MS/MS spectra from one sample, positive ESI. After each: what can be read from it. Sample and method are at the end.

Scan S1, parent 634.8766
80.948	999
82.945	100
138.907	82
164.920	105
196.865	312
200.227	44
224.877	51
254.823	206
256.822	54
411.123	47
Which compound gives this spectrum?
Likely inorganic or metal-containing ion. Estimated probability 0.80. Observed at 0.6 min.

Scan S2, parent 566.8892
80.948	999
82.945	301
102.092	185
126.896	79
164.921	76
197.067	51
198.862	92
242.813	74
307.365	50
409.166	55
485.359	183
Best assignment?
Likely inorganic or metal-containing ion. Estimated probability 0.80. Observed at 0.6 min.

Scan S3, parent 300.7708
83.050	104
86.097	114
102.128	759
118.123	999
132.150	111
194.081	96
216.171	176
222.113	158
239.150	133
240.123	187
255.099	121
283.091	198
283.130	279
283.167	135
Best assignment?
By mass alone: 86.097 C5H12N+, 83.050 C5H7O+. Observed at 0.7 min.

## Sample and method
Source given for the study: environmental samples
Mass spectrometer: Q-Exactive
Preparation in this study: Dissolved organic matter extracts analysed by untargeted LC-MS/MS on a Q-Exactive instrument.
Method: Q-Exactive LC-MS/MS
Material: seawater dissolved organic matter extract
Data set: DOM Scripps Pier - 02162016
